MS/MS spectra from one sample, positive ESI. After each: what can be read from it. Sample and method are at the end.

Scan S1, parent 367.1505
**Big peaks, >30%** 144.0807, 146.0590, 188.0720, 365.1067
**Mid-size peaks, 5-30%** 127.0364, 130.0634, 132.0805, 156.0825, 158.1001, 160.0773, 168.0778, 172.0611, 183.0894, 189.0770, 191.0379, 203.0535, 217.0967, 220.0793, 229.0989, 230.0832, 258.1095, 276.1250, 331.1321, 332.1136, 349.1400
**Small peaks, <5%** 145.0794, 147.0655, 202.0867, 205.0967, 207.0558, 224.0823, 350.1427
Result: The ion is C17H23N2O7+. A better scan would help confirm this. tR 1.0 min.

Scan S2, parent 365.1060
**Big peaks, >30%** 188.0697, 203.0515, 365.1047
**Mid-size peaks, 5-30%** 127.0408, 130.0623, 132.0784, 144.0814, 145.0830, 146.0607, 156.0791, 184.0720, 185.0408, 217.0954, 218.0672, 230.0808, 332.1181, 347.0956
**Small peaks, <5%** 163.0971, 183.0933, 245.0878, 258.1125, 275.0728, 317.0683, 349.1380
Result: Tentative composition C12H22NaO11+. The call may need more than this one scan. tR 1.0 min.

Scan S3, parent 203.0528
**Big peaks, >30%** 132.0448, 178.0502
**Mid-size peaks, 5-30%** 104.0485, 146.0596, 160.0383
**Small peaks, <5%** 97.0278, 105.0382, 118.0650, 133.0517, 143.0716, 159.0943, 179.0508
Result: Tentative composition C6H12NaO6+. May be an in-source fragment. Some main peaks are unassigned, so the spectrum may be mixed. tR 1.1 min.

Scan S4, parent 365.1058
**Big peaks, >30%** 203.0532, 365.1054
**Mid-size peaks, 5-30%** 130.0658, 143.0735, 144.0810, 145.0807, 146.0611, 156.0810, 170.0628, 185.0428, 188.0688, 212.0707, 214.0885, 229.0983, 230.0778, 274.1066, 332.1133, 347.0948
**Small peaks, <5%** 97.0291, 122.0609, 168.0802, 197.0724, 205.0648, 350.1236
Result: Neutral losses: H2O to 347.0948, C6H10O5 to 203.0532, C6H12O6 to 185.0428. Small ions: 156.0810 C11H10N+, 144.0810 C10H10N+, 130.0658 C9H8N+, 97.0291 C5H5O2+. Commonly read as 130.0658 (indole methylene), though other structures fit. tR 1.1 min.

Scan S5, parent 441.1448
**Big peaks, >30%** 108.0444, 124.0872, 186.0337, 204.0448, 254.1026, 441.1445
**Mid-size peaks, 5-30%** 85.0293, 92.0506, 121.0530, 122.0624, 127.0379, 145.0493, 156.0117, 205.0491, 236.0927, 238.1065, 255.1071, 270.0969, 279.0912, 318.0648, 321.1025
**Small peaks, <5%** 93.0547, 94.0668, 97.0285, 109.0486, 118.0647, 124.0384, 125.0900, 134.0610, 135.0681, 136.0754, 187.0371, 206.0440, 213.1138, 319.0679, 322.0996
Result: Likely Cc1cc(C)nc(NS(=O)(=O)c2ccc(NC3OC(CO)C(O)C(O)C3O)cc2)n1 (C18H24N4O7S, [M+H]+). tR 1.1 min.
Peak formulas, by exact mass: 85.0293: C4H5O2+ | 92.0506: C6H6N+ | 97.0285: C5H5O2+ | 108.0444: C6H6NO+ | 124.0872: C6H10N3+ | 134.0610: C8H8NO+ | 136.0754: C8H10NO+ | 145.0493: C6H9O4+ | 156.0117: C6H6NO2S+ | 213.1138: C12H13N4+ | 236.0927: C12H14NO4+ | 254.1026: C12H16NO5+ | 270.0969: C12H16NO6+ | 279.0912: C12H15N4O2S+ | 318.0648: C12H16NO7S+ | 321.1025: C14H17N4O3S+ | 441.1445: precursor
Possible structures for C18H24N4O7S [M+H]+ (probability): 77% Cc1cc(C)nc(NS(=O)(=O)c2ccc(NC3OC(CO)C(O)C(O)C3O)cc2)n1 | 23% other

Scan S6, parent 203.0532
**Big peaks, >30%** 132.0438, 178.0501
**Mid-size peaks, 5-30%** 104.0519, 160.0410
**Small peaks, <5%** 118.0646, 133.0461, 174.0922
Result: Tentative composition C6H12NaO6+. May be an in-source fragment. Some main peaks are unassigned, so the spectrum may be mixed. tR 1.1 min.

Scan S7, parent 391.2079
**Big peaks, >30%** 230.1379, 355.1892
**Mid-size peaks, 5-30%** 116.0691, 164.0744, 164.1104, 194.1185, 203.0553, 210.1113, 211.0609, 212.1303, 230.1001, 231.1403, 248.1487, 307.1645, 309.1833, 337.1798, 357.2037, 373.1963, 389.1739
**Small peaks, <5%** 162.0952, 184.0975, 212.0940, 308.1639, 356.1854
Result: Tentative composition C17H31N2O8+. A better scan would help confirm this. tR 1.1 min.

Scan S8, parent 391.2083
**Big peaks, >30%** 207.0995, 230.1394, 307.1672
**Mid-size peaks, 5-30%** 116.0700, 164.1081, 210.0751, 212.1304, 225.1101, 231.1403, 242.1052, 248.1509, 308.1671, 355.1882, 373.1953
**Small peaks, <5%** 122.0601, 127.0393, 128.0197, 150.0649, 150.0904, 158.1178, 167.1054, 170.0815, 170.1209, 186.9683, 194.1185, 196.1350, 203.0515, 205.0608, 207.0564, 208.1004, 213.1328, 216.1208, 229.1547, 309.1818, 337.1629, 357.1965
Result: C17H31N2O8+; most likely C17H30N2O8 as [M+H]+. No structure assigned. Likely class: Carboxylic acids and derivatives. tR 1.2 min.
Peak formulas, by exact mass: 116.0700: C5H10NO2+ | 164.1081: C10H14NO+ | 203.0515: C3H11N2O8+ | 212.1304: C14H16N2+• | 230.1394: C11H20NO4+ | 309.1818: C16H25N2O4+ (loss of CH6O4) | 355.1882: C17H27N2O6+ (loss of 2 H2O)
Possible structures for C17H30N2O8 [M+H]+ (probability): 17% CC(C)CC(NCC(=O)C(O)C(O)C(O)CO)C(=O)N1CCCC1C(=O)O (in silico) | 3% CCC(C)C(NCC(=O)C(O)C(O)C(O)CO)C(=O)N1CCCC1C(=O)O (in silico) | 80% other

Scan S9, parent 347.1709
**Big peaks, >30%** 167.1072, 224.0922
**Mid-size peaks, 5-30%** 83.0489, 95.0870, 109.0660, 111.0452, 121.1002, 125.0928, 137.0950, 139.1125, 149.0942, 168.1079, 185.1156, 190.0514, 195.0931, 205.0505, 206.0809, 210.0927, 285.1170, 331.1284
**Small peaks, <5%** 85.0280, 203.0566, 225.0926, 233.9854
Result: Tentative composition C16H27O8+. tR 1.4 min.
Peak formulas, by exact mass: 83.0489: C5H7O+ | 85.0280: C4H5O2+ | 109.0660: C7H9O+ | 111.0452: C6H7O2+ | 139.1125: C9H15O+ | 167.1072: C10H15O2+

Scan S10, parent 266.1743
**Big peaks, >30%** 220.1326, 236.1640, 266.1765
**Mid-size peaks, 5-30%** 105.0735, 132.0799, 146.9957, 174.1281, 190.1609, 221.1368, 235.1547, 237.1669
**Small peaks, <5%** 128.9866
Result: Neutral losses: CH2O to 236.1640, C2H6O to 220.1326. Small ions: 174.1281 C12H16N+. tR 1.5 min.

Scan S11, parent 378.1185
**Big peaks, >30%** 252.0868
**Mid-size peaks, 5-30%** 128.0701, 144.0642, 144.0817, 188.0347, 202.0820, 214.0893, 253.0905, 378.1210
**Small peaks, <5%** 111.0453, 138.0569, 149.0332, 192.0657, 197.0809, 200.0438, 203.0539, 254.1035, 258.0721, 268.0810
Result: Tentative composition C18H20NO8+. A better scan would help confirm this. tR 1.8 min.
Peak formulas, by exact mass: 111.0453: C6H7O2+ | 128.0701: C6H10NO2+ | 144.0817: C10H10N+ | 188.0347: C10H6NO3+ | 192.0657: C10H10NO3+ | 197.0809: C10H13O4+ | 252.0868: C12H14NO5+ | 254.1035: C12H16NO5+ | 378.1210: precursor

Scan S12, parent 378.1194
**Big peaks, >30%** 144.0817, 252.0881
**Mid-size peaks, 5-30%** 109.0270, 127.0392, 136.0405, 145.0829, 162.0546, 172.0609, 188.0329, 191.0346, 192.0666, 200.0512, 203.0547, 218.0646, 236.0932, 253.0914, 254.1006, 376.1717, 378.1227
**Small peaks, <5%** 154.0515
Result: Tentative composition C18H20NO8+. tR 1.8 min.
Peak formulas, by exact mass: 127.0392: C6H7O3+ | 136.0405: C7H6NO2+ | 144.0817: C10H10N+ | 162.0546: C9H8NO2+ | 172.0609: C7H10NO4+ | 191.0346: C10H7O4+ | 192.0666: C10H10NO3+ | 203.0547: C8H11O6+ | 236.0932: C12H14NO4+ | 252.0881: C12H14NO5+ | 378.1227: precursor

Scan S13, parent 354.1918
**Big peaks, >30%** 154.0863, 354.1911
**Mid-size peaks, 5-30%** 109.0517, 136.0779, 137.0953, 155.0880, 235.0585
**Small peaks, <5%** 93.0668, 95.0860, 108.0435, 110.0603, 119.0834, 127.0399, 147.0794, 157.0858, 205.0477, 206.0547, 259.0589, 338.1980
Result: Small ions: 154.0863 C8H12NO2+. Ranked ion formulas (unconfirmed): C18H28NO6+ (score 0.45, explains 39%). tR 1.9 min.

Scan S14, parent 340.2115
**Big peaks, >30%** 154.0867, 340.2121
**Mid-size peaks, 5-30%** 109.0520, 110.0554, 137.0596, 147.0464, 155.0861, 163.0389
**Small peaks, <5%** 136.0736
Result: Small ions: 155.0861 C12H11+, 154.0867 C8H12NO2+. Ranked ion formulas (unconfirmed): C18H30NO5+ (score 0.39, explains 84%). tR 2.2 min.

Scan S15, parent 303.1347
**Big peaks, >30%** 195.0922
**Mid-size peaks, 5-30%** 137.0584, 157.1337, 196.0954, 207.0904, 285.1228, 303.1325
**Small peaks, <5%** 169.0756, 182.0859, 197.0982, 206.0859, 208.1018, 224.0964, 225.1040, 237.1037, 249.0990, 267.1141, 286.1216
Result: Tentatively Aspergillspin B, OCC(O)C(O)CC(O)c1nccc2c1[nH]c1ccccc12 (C16H18N2O4, [M+H]+). Likely class: Harmala alkaloids. tR 2.3 min.
Peak formulas, by exact mass: 195.0922: C13H11N2+ | 267.1141: C16H15N2O2+ (loss of 2 H2O) | 303.1325: precursor
Possible structures for C16H18N2O4 [M+H]+ (probability): 63% Aspergillspin B, OCC(O)C(O)CC(O)c1nccc2c1[nH]c1ccccc12 | 37% other

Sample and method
Source given for the study: food metagenome
Instrument: maXis
Preparation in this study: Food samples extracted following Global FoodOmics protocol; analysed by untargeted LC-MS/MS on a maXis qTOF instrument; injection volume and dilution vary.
Study design: A large collection of diverse food and beverage samples analysed by untargeted LC-MS/MS under the Global FoodOmics protocol. The data are used to build a food chemical inventory and molecular family trees (Qemistree). There is no experimental intervention.
Sample: material: raw honey, wild; method: dilution 1x
Data set: GFOP - subsets - Qemistree
